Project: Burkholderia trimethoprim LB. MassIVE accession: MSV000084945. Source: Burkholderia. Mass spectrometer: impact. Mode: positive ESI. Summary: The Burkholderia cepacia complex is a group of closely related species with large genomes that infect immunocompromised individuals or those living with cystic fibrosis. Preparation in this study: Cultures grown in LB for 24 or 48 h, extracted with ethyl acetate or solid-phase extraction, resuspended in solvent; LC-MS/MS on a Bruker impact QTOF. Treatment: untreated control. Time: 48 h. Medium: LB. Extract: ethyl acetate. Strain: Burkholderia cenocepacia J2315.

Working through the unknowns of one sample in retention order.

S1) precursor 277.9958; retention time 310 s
70.064 15 C4H8N+
85.010 10 C4H5S+
86.096 7
86.989 37 C3H3OS+
90.966 3
91.054 10 C7H7+
102.967 11 C3H3S2+
113.005 8 C5H5OS+
114.966 4
114.984 5 C4H3O2S+
118.998 5 C4H7S2+
120.081 7 C8H10N+
128.983 10 C5H5S2+
129.990 34
130.064 3
130.998 14 C5H7S2+
156.977 19 C6H5OS2+
176.986 32 C6H9S3+
180.996 8 C8H5O3S+ (CH7NS2 lost)
184.973 10 C7H5O2S2+ (C2H7NOS lost)
189.957 3
198.952 11
203.118 4
204.981 30 C7H9OS3+ (C2H3NO2 lost)
213.975 19 C8H6O3S2+•
217.953 5
231.001 13 C8H9NO3S2+•
231.112 33
232.116 4
232.976 100 C8H9O2S3+ (CH3NO lost)
233.979 9
234.972 12
260.971 39 C9H9O3S3+ (NH3 lost)
262.967 4
277.998 9 C9H12NO3S3+ precursor
-> Likely formula C9H11NO3S3 ([M+H]+, ion C9H12NO3S3+). Confidence 0.87.

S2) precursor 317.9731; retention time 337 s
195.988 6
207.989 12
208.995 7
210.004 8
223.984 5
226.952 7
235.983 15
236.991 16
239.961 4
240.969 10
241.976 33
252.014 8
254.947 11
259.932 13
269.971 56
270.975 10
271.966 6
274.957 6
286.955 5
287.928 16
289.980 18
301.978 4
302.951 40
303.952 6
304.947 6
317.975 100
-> Reads as inorganic or metal-containing ion. Confidence 0.80.

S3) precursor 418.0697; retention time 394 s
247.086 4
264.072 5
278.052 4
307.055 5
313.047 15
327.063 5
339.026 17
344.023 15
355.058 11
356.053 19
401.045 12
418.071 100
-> Mass differences fit NH3 to 401.045. Candidate ion formulas, none certain: C18H16N3O7S+ 0.68; C15H17FN3O8S+ 0.12; C15H20N3O7S2+ 0.12. If C18H16N3O7S+: assigned ions: 401.045 C18H13N2O7S+, 344.023 C16H10NO6S+, 339.026 C13H11N2O7S+, 313.047 C12H13N2O6S+, 307.055 C13H11N2O7+, 247.086 C16H11N2O+. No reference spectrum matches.

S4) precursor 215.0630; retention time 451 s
130.065 78 C9H8N+ (C3H3NS lost)
131.068 5
141.057 3
147.025 3 C9H7S+ (C3H4N2 lost)
173.029 8
174.036 12 C10H8NS+ (C2H3N lost)
215.064 100 C12H11N2S+ precursor
-> Tentatively 4-(1H-indol-3-yl)-2-methyl-1,3-thiazole, Cc1nc(-c2c[nH]c3ccccc23)cs1 (C12H10N2S, [M+H]+). Class: Indoles and derivatives. Confidence 0.56.
Chance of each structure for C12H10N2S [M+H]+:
  4-(1H-indol-3-yl)-2-methyl-1,3-thiazole, Cc1nc(-c2c[nH]c3ccccc23)cs1 (56%)
  none of these (44%)

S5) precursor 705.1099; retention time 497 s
144.044 17 C9H6NO+
210.021 7 C9H8NO3S+
236.001 23
237.004 5
254.013 20
353.059 100
354.062 22
355.057 6
-> Likely formula C18H12N2O4S ([2M+H]+, ion C36H25N4O8S2+). This ion alone may not settle the call. Confidence 0.77.

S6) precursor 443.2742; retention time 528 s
74.059 48 C3H8NO+
81.069 4 C6H9+
100.076 9 C5H10NO+
123.117 16 C9H15+
156.138 13 C9H18NO+
274.166 7
443.275 100 C22H39N2O7+ precursor
-> Likely formula C22H38N2O7 ([M+H]+, ion C22H39N2O7+). Confidence 0.77.

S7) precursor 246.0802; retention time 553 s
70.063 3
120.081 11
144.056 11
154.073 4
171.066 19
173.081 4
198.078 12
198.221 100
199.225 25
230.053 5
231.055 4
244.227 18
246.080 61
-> Mass differences fit CH4S to 198.078. Small ions: 120.081 C8H10N+. Formula: undetermined. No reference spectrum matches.

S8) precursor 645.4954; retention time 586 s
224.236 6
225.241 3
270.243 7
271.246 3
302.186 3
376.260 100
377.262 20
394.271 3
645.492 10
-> Candidate ion formulas, none certain: C35H70N2O6P+ 0.44. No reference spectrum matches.

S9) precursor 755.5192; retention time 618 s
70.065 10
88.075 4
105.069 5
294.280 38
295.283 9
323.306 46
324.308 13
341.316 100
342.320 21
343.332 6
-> Small ions: 105.069 C8H9+, 70.065 C4H8N+. Formula: undetermined. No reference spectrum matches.

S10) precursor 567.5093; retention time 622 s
86.096 5 C5H12N+
95.085 4 C7H11+
109.101 6 C8H13+
132.101 7 C6H14NO2+
238.254 60
239.256 8
284.221 8 C16H30NO3+
284.259 100 C17H34NO2+
285.261 21
-> Best ion formula, uncertain: C34H67N2O4+. Confidence 0.73.

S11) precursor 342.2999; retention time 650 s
95.085 5 C7H11+
282.280 100 C18H36NO+ (C2H4O2 lost)
283.282 15
342.300 68 C20H40NO3+ precursor
-> Likely formula C20H39NO3 ([M+H]+, ion C20H40NO3+). Confidence 0.77.

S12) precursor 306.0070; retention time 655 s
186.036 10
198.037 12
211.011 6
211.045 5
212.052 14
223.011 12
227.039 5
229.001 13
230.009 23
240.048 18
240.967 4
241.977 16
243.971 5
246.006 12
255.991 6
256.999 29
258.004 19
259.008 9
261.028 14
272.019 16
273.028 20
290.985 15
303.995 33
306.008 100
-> Mass differences fit H2S to 272.019, CH4S to 258.004. Formula: undetermined. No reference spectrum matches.

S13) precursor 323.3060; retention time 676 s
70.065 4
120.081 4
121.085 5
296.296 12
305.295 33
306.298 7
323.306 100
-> Mass differences fit H2O to 305.295, HCN to 296.296. Candidate ion formulas, none certain: C20H39N2O+ 0.79. If right, neutral C20H38N2O, [M+H]+. If C20H39N2O+: main product ions: 305.295 C20H37N2+, 296.296 C19H38NO+, 120.081 C8H10N+, 70.065 C4H8N+. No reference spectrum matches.

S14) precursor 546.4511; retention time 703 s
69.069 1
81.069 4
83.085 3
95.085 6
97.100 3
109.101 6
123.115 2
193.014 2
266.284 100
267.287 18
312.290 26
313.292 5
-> Candidate ion formulas, none certain: C34H60NO4+ 0.77. If C34H60NO4+: main product ions: 312.290 C19H38NO2+, 266.284 C18H36N+, 109.101 C8H13+, 95.085 C7H11+. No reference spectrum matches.

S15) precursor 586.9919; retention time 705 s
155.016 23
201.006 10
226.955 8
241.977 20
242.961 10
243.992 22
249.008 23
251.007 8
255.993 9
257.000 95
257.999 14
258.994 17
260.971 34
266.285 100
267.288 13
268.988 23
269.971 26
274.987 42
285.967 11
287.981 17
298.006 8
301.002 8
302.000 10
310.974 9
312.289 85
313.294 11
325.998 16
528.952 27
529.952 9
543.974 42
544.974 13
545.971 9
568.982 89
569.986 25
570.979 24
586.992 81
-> Mass differences fit H2O to 568.982. Formula: undetermined. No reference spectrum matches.

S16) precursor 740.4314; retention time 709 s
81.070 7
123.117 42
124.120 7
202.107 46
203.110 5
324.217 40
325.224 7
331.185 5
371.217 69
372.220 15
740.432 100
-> Small ions: 123.117 C9H15+, 81.070 C6H9+. Candidate ion formulas, none certain: C40H63NNaO10+ 0.13. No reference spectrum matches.
